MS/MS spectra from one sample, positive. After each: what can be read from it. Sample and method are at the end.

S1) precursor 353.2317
265.1796 2
255.1225 7 C13H19O5+ (C7H14 lost)
238.1153 11
237.1120 99 C13H17O4+
219.1015 2
210.1204 11
209.1171 100 C12H17O3+
191.1064 2
181.0495 6 C9H9O4+
153.0545 3
Annotation: C20H33O5+; most likely C20H32O5 as [M+H]+. No structure assigned. Retention time: 19.2 min.

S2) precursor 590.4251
291.2317 47 C19H31O2+
248.2090 21
247.2054 77 C17H27O+
165.0907 24 C10H13O2+
147.0802 25 C10H11O+
133.0857 63
121.0646 48 C8H9O+
89.0594 100
85.1009 23 C6H13+
71.0853 26 C5H11+
Annotation: [M+NH4]+ of C31H56O9; a weak lead is CCCCCCCCCc1ccc(OCCOCCOCCOCCOCCOCCOCCOCCO)cc1 or something close to it. Class: Phenol ethers. Retention time: 19.4 min.
Candidates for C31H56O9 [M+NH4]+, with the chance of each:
  CCCCCCCCCc1ccc(OCCOCCOCCOCCOCCOCCOCCOCCO)cc1 (0.30)
  CCCCCCC(C)(C)c1ccc(OCCOCCOCCOCCOCCOCCOCCOCCO)cc1 (0.20)
  other (0.50)

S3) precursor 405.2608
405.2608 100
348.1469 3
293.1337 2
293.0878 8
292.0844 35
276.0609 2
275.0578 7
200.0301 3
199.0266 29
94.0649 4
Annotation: The ion is C22H38NaO5+. A better scan would help confirm this. Retention time: 18.8 min.

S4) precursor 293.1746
262.1351 7
253.1068 6
253.0704 51
219.1173 20
193.0490 7 C10H9O4+
189.0542 12
163.0389 69 C9H7O3+
149.0233 100 C8H5O3+
133.0277 7 C8H5O2+
95.0851 5 C7H11+
Annotation: C17H25O4+; most likely C17H24O4 as [M+H]+. No structure assigned. Retention time: 19.8 min.
Candidates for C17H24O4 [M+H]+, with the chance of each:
  CCCCCCCCOC(=O)c1ccccc1C(=O)OC (0.14)
  monoisononyl phthalate, CC(C)CCCCCCOC(=O)c1ccccc1C(=O)O (0.05)
  Methyl 2-ethylhexyl phthalate, CCCCC(CC)COC(=O)c1ccccc1C(=O)OC (0.04)
  1-O-butyl 2-O-pentyl benzene-1,2-dicarboxylate, CCCCCOC(=O)c1ccccc1C(=O)OCCCC (0.03)
  2-nonoxycarbonylbenzoic acid, CCCCCCCCCOC(=O)c1ccccc1C(=O)O (0.03)
  other (0.71)

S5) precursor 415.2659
415.2657 100 C20H40NaO7+ (precursor)
358.2645 2
357.2611 12 C18H38NaO5+ (C2H2O2 lost)
147.0653 1 C6H11O4+
129.0544 1 C6H9O3+
Annotation: [M+Na]+ of C20H40O7; probably 2-[2-[2-[2-(2-decoxyethoxy)ethoxy]ethoxy]ethoxy]acetic acid, CCCCCCCCCCOCCOCCOCCOCCOCC(=O)O or a near isomer. Class: Carboxylic acids and derivatives. Retention time: 18.6 min.
Candidates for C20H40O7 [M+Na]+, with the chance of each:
  2-[2-[2-[2-(2-decoxyethoxy)ethoxy]ethoxy]ethoxy]acetic acid, CCCCCCCCCCOCCOCCOCCOCCOCC(=O)O (0.79)
  other (0.21)

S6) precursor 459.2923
459.2923 100 C22H44NaO8+ (precursor)
402.2906 4
401.2871 16 C20H42NaO6+ (C2H2O2 lost)
Annotation: C22H44NaO8+; most likely C22H44O8 as [M+Na]+. No structure assigned. Class: Carboxylic acids and derivatives. Retention time: 18.6 min.
Candidates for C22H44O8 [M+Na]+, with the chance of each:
  CCCCCCCCCCOCCOCCOCCOCCOCCOCC(=O)O (0.48)
  other (0.52)

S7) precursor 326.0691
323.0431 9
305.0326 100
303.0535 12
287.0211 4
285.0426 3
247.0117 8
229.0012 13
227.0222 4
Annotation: Likely metal adduct ion. Retention time: 19.9 min.

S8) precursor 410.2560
354.1942 29 C17H29N3O3P+ (C4H8 lost)
299.1347 14
298.1315 100 C13H21N3O3P+
261.1363 17 C11H22N2O3P+
255.0893 11 C11H16N2O3P+
216.0532 61 C7H11N3O3P+
205.0736 45 C7H14N2O3P+
199.0267 56 C7H8N2O3P+
179.0580 20 C5H12N2O3P+
122.9953 66
Annotation: Best ion formula, uncertain: C21H37N3O3P+. Retention time: 19.1 min.

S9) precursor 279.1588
223.0755 4
219.0569 5
167.0327 4
156.0104 2
149.0231 100 C8H5O3+
124.0857 3
109.1003 2
95.0845 3
81.0697 3
57.0695 4 C4H9+
Annotation: [M+H]+ of C16H22O4; probably Dibutyl phthalate, CCCCOC(=O)c1ccccc1C(=O)OCCCC or a near isomer. Retention time: 19.2 min.
Candidates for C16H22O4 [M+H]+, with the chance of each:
  Dibutyl phthalate, CCCCOC(=O)c1ccccc1C(=O)OCCCC (0.80)
  Diisobutyl phthalate, CC(C)COC(=O)c1ccccc1C(=O)OCC(C)C (0.06)
  other (0.14)

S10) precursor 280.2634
280.2633 60 C18H34NO+ (precursor)
263.2369 95 C18H31O+ (NH3 lost)
245.2264 100 C18H29+ (H2O + NH3 lost)
133.1011 29 C10H13+
123.1167 32 C9H15+
109.1010 51 C8H13+
97.1009 32 C7H13+
95.0853 69 C7H11+
83.0853 35 C6H11+
81.0696 45 C6H9+
Annotation: Probably FA 18:2 amide, C18H33NO, as [M+H]+. Retention time: 20.0 min.

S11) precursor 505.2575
505.2643 7
487.2472 4
474.2350 24
473.2317 100 C30H33O5+ (CH4O lost)
446.2405 3
445.2369 15 C29H33O4+ (C2H4O2 lost)
Annotation: Best ion formula, uncertain: C31H37O6+. Retention time: 20.1 min.

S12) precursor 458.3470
291.2315 27
247.2057 42 C17H27O+
209.1172 14 C12H17O3+
165.0909 61 C10H13O2+
147.0803 21 C10H11O+
133.0858 56
121.0647 100 C8H9O+
89.0594 77
85.1010 22 C6H13+
71.0853 25 C5H11+
Annotation: [M+NH4]+ of C25H44O6; a weak lead is CCCCCCCCCc1ccc(OCCOCCOCCOCCOCCO)cc1 or something close to it. Class: Benzene and substituted derivatives. Retention time: 19.5 min.
Candidates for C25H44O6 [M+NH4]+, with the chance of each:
  CCCCCCCCCc1ccc(OCCOCCOCCOCCOCCO)cc1 (0.17)
  CCCCCCC(C)(C)c1ccc(OCCOCCOCCOCCOCCO)cc1 (0.13)
  other (0.70)

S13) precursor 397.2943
247.2053 16 C17H27O+
165.0910 35 C10H13O2+
147.0805 10 C10H11O+
133.0859 18
121.0647 100 C8H9O+
93.0696 9 C7H9+
89.0595 38
85.1010 18 C6H13+
71.0853 20 C5H11+
57.0697 6 C4H9+
Annotation: [M+H]+ of C23H40O5; a weak lead is nonoxynol 4, CCCCCCCCCc1ccc(OCCOCCOCCOCCO)cc1 or something close to it. Retention time: 19.5 min.
Candidates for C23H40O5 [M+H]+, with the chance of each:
  CCCCCCC(C)(C)c1ccc(OCCOCCOCCOCCO)cc1 (0.17)
  nonoxynol 4, CCCCCCCCCc1ccc(OCCOCCOCCOCCO)cc1 (0.15)
  other (0.68)

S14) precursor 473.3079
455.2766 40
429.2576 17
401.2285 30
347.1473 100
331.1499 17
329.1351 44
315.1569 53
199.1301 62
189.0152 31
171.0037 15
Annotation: The ion is C23H46NaO8+. Another ion of the same compound would help confirm this. Retention time: 19.6 min.

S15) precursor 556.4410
177.1119 10 C8H17O4+
134.0892 5
133.0858 74 C6H13O3+
130.0858 3
107.0700 7 C4H11O3+
90.0627 5
89.0594 100 C4H9O2+
87.0438 4 C4H7O2+
85.1010 2
71.0852 2
Annotation: [M+NH4]+ of C28H58O9; probably Octaethylene glycol monododecyl ether, CCCCCCCCCCCCOCCOCCOCCOCCOCCOCCOCCOCCO or a near isomer. Class: Organooxygen compounds. Retention time: 19.1 min.
Candidates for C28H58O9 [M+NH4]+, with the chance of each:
  Octaethylene glycol monododecyl ether, CCCCCCCCCCCCOCCOCCOCCOCCOCCOCCOCCOCCO (0.71)
  other (0.29)

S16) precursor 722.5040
291.2313 37 C19H31O2+
247.2056 94 C17H27O+
163.1118 13 C11H15O+
147.0804 33 C10H11O+
133.0858 52 C6H13O3+
121.0645 32 C8H9O+
89.0594 100 C4H9O2+
87.0437 26 C4H7O2+
85.1009 26 C6H13+
71.0854 25 C5H11+
Annotation: [M+NH4]+ of C37H68O12; a weak lead is CCCCCCCCCc1ccc(OCCOCCOCCOCCOCCOCCOCCOCCOCCOCCOCCO)cc1 or something close to it. Class: Phenol ethers. Retention time: 19.4 min.
Candidates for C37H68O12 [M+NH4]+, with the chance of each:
  CCCCCCCCCc1ccc(OCCOCCOCCOCCOCCOCCOCCOCCOCCOCCOCCO)cc1 (0.37)
  CCCCCCC(C)(C)c1ccc(OCCOCCOCCOCCOCCOCCOCCOCCOCCOCCOCCO)cc1 (0.11)
  CCC(C)CCC(CC)c1ccc(OCCOCCOCCOCCOCCOCCOCCOCCOCCOCCOCCO)cc1 (0.06)
  other (0.46)

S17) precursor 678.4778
291.2315 41 C19H31O2+
247.2052 79 C17H27O+
165.0907 16 C10H13O2+
147.0802 28 C10H11O+
133.0856 60 C6H13O3+
121.0645 32 C8H9O+
89.0593 100 C4H9O2+
87.0437 19 C4H7O2+
85.1008 25 C6H13+
71.0852 26 C5H11+
Annotation: [M+NH4]+ of C35H64O11; a weak lead is CCCCCCCCCc1ccc(OCCOCCOCCOCCOCCOCCOCCOCCOCCOCCO)cc1 or something close to it. Retention time: 19.4 min.
Candidates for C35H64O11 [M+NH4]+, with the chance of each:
  CCCCCCCCCc1ccc(OCCOCCOCCOCCOCCOCCOCCOCCOCCOCCO)cc1 (0.17)
  CCCCCCC(C)(C)c1ccc(OCCOCCOCCOCCOCCOCCOCCOCCOCCOCCO)cc1 (0.14)
  CC(C)CC(C)CC(C)c1ccc(OCCOCCOCCOCCOCCOCCOCCOCCOCCOCCO)cc1 (0.06)
  other (0.63)

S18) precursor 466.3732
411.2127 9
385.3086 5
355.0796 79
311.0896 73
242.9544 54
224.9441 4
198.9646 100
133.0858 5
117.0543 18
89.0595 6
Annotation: The ion is C24H52NO7+. A better scan would help confirm this. Some main peaks are unassigned, so the spectrum may be mixed. Retention time: 20.2 min.

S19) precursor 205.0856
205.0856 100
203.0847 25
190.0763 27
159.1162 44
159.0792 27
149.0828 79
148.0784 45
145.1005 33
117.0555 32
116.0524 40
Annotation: Best ion formula, uncertain: C12H13O3+. Retention time: 19.3 min.

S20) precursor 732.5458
177.1122 7 C8H17O4+
134.0896 3
133.0858 62 C6H13O3+
131.0699 3
130.0861 2
117.0906 2
107.0699 8 C4H11O3+
90.0627 3
89.0594 100 C4H9O2+
87.0438 12 C4H7O2+
Annotation: [M+NH4]+ of C36H74O13; a weak lead is CCCCCCCCCCCCOCCOCCOCCOCCOCCOCCOCCOCCOCCOCCOCCOCCO or something close to it. Class: Organooxygen compounds. Retention time: 19.0 min.
Candidates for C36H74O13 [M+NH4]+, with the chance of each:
  CCCCCCCCCCCCOCCOCCOCCOCCOCCOCCOCCOCCOCCOCCOCCOCCO (0.53)
  other (0.47)

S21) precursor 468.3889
283.1749 8 C12H27O7+
239.1489 4 C10H23O6+
195.1230 3
177.1120 12
134.0890 3
133.0858 81
107.0701 7 C4H11O3+
89.0594 100
85.1008 3
71.0853 4
Annotation: C24H54NO7+; most likely C24H50O7 as [M+NH4]+. No structure assigned. Class: Organooxygen compounds. Retention time: 19.1 min.
Candidates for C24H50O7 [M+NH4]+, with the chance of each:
  Hexaethylene glycol monododecyl ether, CCCCCCCCCCCCOCCOCCOCCOCCOCCOCCO (0.38)
  CCCCCCCCCCC(C)OCCOCCOCCOCCOCCOCCO (in silico) (0.05)
  other (0.57)

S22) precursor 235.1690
235.1690 100 C15H23O2+ (precursor)
179.1065 22 C11H15O2+ (C4H8 lost)
149.0234 1
123.0437 1
57.0697 2 C4H9+
Annotation: Tentatively CCc1ccc(C(=O)OC(CC)C(C)C)cc1 (C15H22O2, [M+H]+). Retention time: 18.7 min.
Candidates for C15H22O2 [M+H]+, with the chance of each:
  CCc1ccc(C(=O)OC(CC)C(C)C)cc1 (0.68)
  3,5-Ditert-butyl-4-hydroxybenzaldehyde, CC(C)(C)c1cc(C=O)cc(C(C)(C)C)c1O (0.05)
  butyl 4-tert-butylbenzoate, CCCCOC(=O)c1ccc(C(C)(C)C)cc1 (0.04)
  other (0.23)

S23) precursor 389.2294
389.2269 100 C21H34NaO5+ (precursor)
357.1687 7
345.1690 3
317.1749 1
282.2757 1
277.1043 5 C13H18NaO5+
247.0945 2 C12H16NaO4+
247.0457 1
233.1536 4 C15H21O2+
187.1114 10 C13H15O+
Annotation: Best ion formula, uncertain: C21H34NaO5+. A better scan would help confirm this. Retention time: 19.9 min.

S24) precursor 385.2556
385.2548 100 C19H38NaO6+ (precursor)
328.2541 1
327.2505 4 C17H36NaO4+ (C2H2O2 lost)
Annotation: [M+Na]+ of C19H38O6; a weak lead is 2-[2-[2-(2-undecoxyethoxy)ethoxy]ethoxy]acetic acid, CCCCCCCCCCCOCCOCCOCCOCC(=O)O or something close to it. Retention time: 19.2 min.
Candidates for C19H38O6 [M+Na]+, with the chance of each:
  2-[2-[2-(2-undecoxyethoxy)ethoxy]ethoxy]acetic acid, CCCCCCCCCCCOCCOCCOCCOCC(=O)O (0.53)
  other (0.47)

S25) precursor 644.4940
202.9127 6
177.1122 10 C8H17O4+
133.0858 69 C6H13O3+
131.0696 3
107.0701 7 C4H11O3+
103.0388 10 C4H7O3+
89.0595 100 C4H9O2+
87.0438 9 C4H7O2+
85.1010 7 C6H13+
71.0853 6 C5H11+
Annotation: C32H70NO11+; most likely C32H66O11 as [M+NH4]+. No structure assigned. Class: Organooxygen compounds. Retention time: 19.0 min.
Candidates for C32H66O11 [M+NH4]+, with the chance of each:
  CCCCCCCCCCCCOCCOCCOCCOCCOCCOCCOCCOCCOCCOCCO (0.37)
  CC(C)CC(C)CC(CC(C)C)OCCOCCOCCOCCOCCOCCOCCOCCOCCOCCO (0.06)
  CCCCCCCCCCC(C)OCCOCCOCCOCCOCCOCCOCCOCCOCCOCCO (in silico) (0.04)
  other (0.53)

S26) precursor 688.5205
177.1123 9 C8H17O4+
133.0859 66 C6H13O3+
131.0696 3
107.0702 9 C4H11O3+
103.0386 8 C4H7O3+
89.0595 100 C4H9O2+
87.0440 10 C4H7O2+
85.1011 6 C6H13+
71.0852 6 C5H11+
57.0696 4
Annotation: C34H74NO12+; most likely C34H70O12 as [M+NH4]+. No structure assigned. Class: Organooxygen compounds. Retention time: 19.0 min.
Candidates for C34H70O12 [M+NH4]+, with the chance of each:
  CCCCCCCCCCCCOCCOCCOCCOCCOCCOCCOCCOCCOCCOCCOCCO (0.36)
  CCCCCCCCCCC(C)OCCOCCOCCOCCOCCOCCOCCOCCOCCOCCOCCO (in silico) (0.04)
  other (0.60)

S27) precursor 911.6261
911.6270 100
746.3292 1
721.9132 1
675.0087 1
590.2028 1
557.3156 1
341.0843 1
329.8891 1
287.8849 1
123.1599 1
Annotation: Best ion formula, uncertain: C45H92NaO16+. Another ion of the same compound would help confirm this. Retention time: 19.4 min.

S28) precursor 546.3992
291.2317 38 C19H31O2+
248.2089 12
247.2055 79 C17H27O+
165.0909 36 C10H13O2+
147.0804 24 C10H11O+
133.0858 63
121.0646 64 C8H9O+
89.0595 100
85.1009 24 C6H13+
71.0853 29 C5H11+
Annotation: [M+NH4]+ of C29H52O8; a weak lead is CCCCCCCCCc1ccc(OCCOCCOCCOCCOCCOCCOCCO)cc1 or something close to it. Class: Benzene and substituted derivatives. Retention time: 19.5 min.
Candidates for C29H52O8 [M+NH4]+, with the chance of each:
  CCCCCCCCCc1ccc(OCCOCCOCCOCCOCCOCCOCCO)cc1 (0.22)
  CCCCCCC(C)(C)c1ccc(OCCOCCOCCOCCOCCOCCOCCO)cc1 (0.18)
  other (0.60)

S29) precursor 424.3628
239.1485 19 C10H23O6+
133.0857 82
131.0701 11 C6H11O3+
121.0857 12 C5H13O3+
103.0750 41 C5H11O2+
103.0387 82 C4H7O3+
89.0594 100
87.0437 15 C4H7O2+
85.1009 20 C6H13+
71.0853 18 C5H11+
Annotation: [M+NH4]+ of C22H46O6; a weak lead is Laureth-5, CCCCCCCCCCCCOCCOCCOCCOCCOCCO or something close to it. Class: Organooxygen compounds. Retention time: 19.2 min.
Candidates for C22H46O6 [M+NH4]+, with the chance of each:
  Laureth-5, CCCCCCCCCCCCOCCOCCOCCOCCOCCO (0.61)
  CCCCCCCCCCC(C)OCCOCCOCCOCCOCCO (0.09)
  CCCCCCCCC(C)CCOCCOCCOCCOCCOCCO (0.04)
  other (0.26)

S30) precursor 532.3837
277.2160 69 C18H29O2+ (piece *CCOCCOc1ccc(C(C)(C)CC(C)(C)C)cc1)
233.1898 89 C16H25O+ (piece *CCOc1ccc(C(C)(C)CC(C)(C)C)cc1)
209.1167 12 C12H17O3+
165.0909 47 C10H13O2+
149.0959 10 C10H13O+
147.0803 30 C10H11O+
133.0857 79
121.0646 69 C8H9O+
89.0594 100
57.0697 17 C4H9+ (piece *C(C)(C)C)
Annotation: [M+NH4]+ of C28H50O8, probably CC(C)(C)CC(C)(C)c1ccc(OCCOCCOCCOCCOCCOCCOCCO)cc1. Class: Benzene and substituted derivatives. Retention time: 18.8 min.
Candidates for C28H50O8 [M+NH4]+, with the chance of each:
  CC(C)(C)CC(C)(C)c1ccc(OCCOCCOCCOCCOCCOCCOCCO)cc1 (0.78)
  other (0.22)

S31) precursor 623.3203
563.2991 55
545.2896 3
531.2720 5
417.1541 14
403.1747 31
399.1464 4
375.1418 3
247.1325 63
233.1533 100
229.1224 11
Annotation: Formula candidates: C36H47O9+ (83% of fragment height). If right, neutral C36H46O9, [M+H]+. Under C36H47O9+: peaks explained: 563.2991 C34H43O7+, 531.2720 C33H39O6+, 417.1541 C22H25O8+, 403.1747 C22H27O7+, 247.1325 C15H19O3+, 233.1533 C15H21O2+, 229.1224 C15H17O2+. Precursor loses C2H4O2 to 563.2991. Retention time: 19.9 min.

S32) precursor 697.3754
697.3764 100 C34H58NaO13+ (precursor)
611.3010 4 C29H48NaO12+ (C5H10O lost)
537.3007 8
470.2409 5
469.2397 21 C22H38NaO9+
465.2443 10 C23H38NaO8+
397.1827 23 C18H30NaO8+
301.2017 5
229.1429 7 C12H21O4+
129.0545 6 C6H9O3+
Annotation: Best ion formula, uncertain: C34H58NaO13+. Retention time: 19.3 min.

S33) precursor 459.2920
459.2920 100 C22H44NaO8+ (precursor)
402.2904 4
401.2872 16 C20H42NaO6+ (C2H2O2 lost)
Annotation: C22H44NaO8+; most likely C22H44O8 as [M+Na]+. No structure assigned. Class: Carboxylic acids and derivatives. Retention time: 18.6 min.
Candidates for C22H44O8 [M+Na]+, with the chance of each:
  CCCCCCCCCCOCCOCCOCCOCCOCCOCC(=O)O (0.48)
  other (0.52)

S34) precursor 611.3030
611.3017 100 C29H48NaO12+ (precursor)
451.2286 18 C22H36NaO8+
397.1834 5 C18H30NaO8+
383.1675 20 C17H28NaO8+
229.1423 3 C12H21O4+
187.1122 2 C13H15O+
161.0806 4 C7H13O4+
137.0958 2 C9H13O+
Annotation: C29H48NaO12+; most likely C29H48O12 as [M+Na]+. No structure assigned. A better scan would help confirm this. Retention time: 19.0 min.

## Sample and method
Source given for the study: environmental samples
Mass spectrometer: Q Exactive
Preparation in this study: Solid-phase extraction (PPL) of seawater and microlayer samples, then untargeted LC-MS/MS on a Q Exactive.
Material: dissolved organic matter
Extract: solid-phase extraction (PPL)
Setting: seaspray mesocosm
Dataset: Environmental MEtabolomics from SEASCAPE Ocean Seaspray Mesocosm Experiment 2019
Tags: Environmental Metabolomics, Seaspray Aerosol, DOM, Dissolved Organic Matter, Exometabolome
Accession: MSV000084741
